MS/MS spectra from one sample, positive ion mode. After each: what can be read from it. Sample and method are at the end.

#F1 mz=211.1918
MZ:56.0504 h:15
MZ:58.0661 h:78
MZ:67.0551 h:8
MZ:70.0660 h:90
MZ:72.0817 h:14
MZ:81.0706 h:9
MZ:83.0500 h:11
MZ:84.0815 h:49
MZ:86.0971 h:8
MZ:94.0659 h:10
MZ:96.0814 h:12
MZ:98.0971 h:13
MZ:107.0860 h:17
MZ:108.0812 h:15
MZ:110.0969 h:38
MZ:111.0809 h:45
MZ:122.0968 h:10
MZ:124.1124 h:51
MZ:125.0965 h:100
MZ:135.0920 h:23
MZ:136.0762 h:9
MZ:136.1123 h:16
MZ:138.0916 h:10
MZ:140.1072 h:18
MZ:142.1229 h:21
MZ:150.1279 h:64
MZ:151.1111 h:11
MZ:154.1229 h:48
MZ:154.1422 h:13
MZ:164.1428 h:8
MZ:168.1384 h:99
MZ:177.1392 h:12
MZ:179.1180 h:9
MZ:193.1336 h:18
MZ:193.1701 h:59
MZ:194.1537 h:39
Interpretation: The ion is C11H23N4+. Another ion of the same compound would help confirm this. The spectrum may be mixed. Retention time: 1192 s. CE 40.
Assigned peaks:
- m/z 56.0504 C3H6N+
- m/z 58.0661 C3H8N+
- m/z 67.0551 C5H7+
- m/z 70.0660 C4H8N+
- m/z 72.0817 C4H10N+
- m/z 81.0706 C6H9+
- m/z 84.0815 C5H10N+
- m/z 86.0971 C5H12N+
- m/z 94.0659 C6H8N+
- m/z 96.0814 C6H10N+
- m/z 98.0971 C6H12N+
- m/z 107.0860 C8H11+
- m/z 108.0812 C7H10N+
- m/z 110.0969 C7H12N+
- m/z 124.1124 C8H14N+ (C3H9N3 lost)
- m/z 136.1123 C9H14N+ (C2H9N3 lost)
- m/z 150.1279 C10H16N+ (CH7N3 lost)
- m/z 151.1111 C8H13N3+•

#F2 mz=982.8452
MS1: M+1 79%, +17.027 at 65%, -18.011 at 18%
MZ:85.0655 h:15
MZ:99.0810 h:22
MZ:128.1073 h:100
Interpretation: Fragments with one fitting formula: 128.1073 C7H14NO+, 99.0810 C6H11O+, 85.0655 C5H9O+. No formula scored well. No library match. Retention time: 941 s. CE 40.

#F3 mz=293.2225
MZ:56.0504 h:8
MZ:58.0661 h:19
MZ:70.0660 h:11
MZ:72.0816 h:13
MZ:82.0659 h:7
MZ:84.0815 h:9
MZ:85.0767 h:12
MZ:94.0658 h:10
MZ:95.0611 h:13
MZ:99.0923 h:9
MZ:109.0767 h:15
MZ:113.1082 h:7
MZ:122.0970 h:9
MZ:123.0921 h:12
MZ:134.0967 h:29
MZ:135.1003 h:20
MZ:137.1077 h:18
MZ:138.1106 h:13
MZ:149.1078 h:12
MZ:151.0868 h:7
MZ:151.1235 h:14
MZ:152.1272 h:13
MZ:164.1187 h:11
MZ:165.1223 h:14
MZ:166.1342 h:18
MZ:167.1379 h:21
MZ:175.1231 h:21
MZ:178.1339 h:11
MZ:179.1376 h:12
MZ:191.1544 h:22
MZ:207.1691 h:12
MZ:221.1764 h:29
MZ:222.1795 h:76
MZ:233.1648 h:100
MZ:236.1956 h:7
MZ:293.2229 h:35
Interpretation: Fragments with one fitting formula: 151.1235 C9H15N2+, 149.1078 C9H13N2+, 137.1077 C8H13N2+, 123.0921 C7H11N2+, 113.1082 C6H13N2+, 109.0767 C6H9N2+, 99.0923 C5H11N2+, 95.0611 C5H7N2+, 94.0658 C6H8N+, 85.0767 C4H9N2+, 84.0815 C5H10N+, 82.0659 C5H8N+, 72.0816 C4H10N+, 70.0660 C4H8N+. No formula scored well. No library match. The spectrum may be mixed. Retention time: 1097 s. CE 40.

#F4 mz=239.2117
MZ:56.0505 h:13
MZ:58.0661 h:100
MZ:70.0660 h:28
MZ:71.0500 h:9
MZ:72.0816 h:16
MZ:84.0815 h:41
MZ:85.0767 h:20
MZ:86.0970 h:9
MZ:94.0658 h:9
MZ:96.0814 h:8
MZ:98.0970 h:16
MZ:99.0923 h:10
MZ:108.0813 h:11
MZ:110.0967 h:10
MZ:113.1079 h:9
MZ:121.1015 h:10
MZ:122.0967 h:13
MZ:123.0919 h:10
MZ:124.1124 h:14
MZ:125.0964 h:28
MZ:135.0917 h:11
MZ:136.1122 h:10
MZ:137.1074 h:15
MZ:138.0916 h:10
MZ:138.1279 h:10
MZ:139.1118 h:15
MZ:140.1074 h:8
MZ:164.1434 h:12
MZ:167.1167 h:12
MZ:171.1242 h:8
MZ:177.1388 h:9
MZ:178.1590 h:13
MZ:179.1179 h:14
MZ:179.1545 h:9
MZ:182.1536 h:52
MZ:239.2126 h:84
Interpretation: Fragments with one fitting formula: 140.1074 C8H14NO+, 125.0964 C8H13O+, 124.1124 C8H14N+, 123.0919 C7H11N2+, 121.1015 C9H13+, 113.1079 C6H13N2+, 110.0967 C7H12N+, 108.0813 C7H10N+, 99.0923 C5H11N2+, 98.0970 C6H12N+, 96.0814 C6H10N+, 94.0658 C6H8N+, 86.0970 C5H12N+, 85.0767 C4H9N2+, 84.0815 C5H10N+, 72.0816 C4H10N+, 71.0500 C4H7O+, 70.0660 C4H8N+. Commonly read as 84.0815 (lysine or pipecolate immonium), 70.0660 (proline immonium), though other structures fit. No formula scored well. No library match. The spectrum may be mixed. Retention time: 1199 s. CE 40.

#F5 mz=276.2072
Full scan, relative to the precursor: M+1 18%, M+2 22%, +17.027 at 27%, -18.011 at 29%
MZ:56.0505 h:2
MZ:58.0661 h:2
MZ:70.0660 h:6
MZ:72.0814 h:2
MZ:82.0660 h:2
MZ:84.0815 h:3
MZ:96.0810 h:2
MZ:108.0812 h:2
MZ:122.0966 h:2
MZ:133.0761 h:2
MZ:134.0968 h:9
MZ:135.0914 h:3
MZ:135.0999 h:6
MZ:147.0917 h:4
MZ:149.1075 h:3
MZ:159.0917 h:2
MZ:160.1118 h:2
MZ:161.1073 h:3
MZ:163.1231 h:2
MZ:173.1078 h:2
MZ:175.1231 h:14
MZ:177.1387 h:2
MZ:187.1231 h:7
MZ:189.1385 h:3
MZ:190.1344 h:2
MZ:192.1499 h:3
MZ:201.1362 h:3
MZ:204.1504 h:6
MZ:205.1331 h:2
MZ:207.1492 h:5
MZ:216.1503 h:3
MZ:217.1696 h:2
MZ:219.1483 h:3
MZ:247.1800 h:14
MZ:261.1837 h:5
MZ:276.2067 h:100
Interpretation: Fragments with one fitting formula: 173.1078 C11H13N2+, 108.0812 C7H10N+, 96.0810 C6H10N+, 84.0815 C5H10N+, 82.0660 C5H8N+, 72.0814 C4H10N+, 70.0660 C4H8N+. Commonly read as 84.0815 (lysine or pipecolate immonium), 70.0660 (proline immonium), though other structures fit. No formula scored well. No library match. Retention time: 955 s. CE 40.

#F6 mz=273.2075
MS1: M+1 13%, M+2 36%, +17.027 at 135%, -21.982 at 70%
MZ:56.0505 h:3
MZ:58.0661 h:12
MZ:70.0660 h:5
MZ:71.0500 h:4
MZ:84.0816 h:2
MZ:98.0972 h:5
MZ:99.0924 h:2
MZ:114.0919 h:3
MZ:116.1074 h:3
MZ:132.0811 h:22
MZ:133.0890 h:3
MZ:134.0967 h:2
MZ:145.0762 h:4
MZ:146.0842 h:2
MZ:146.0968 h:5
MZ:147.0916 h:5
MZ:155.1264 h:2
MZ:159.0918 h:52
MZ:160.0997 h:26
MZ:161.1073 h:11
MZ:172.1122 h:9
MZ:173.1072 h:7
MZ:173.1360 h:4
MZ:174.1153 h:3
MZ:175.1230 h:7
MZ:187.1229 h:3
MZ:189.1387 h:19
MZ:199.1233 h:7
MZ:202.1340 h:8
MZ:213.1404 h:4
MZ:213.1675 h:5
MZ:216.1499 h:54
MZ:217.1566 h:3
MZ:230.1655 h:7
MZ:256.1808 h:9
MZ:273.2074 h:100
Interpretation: Mass differences fit NH3 to 256.1808. Fragments with one fitting formula: 146.0968 C10H12N+, 132.0811 C9H10N+, 98.0972 C6H12N+, 71.0500 C4H7O+, 70.0660 C4H8N+. No formula scored well. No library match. Retention time: 1123 s. CE 40.

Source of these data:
Organism or sample type: Mus musculus
MS platform: Thermo Q Exactive Plus Orbitrap
Study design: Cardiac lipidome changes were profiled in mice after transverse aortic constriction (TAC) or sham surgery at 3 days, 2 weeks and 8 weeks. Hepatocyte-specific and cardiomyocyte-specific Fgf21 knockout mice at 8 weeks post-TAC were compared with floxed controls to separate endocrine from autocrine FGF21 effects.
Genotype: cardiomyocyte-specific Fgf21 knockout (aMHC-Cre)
Method: positive ion mode, reversed phase C18
Time: 8 weeks post-surgery
Material: heart
Treatment: transverse aortic constriction
Title: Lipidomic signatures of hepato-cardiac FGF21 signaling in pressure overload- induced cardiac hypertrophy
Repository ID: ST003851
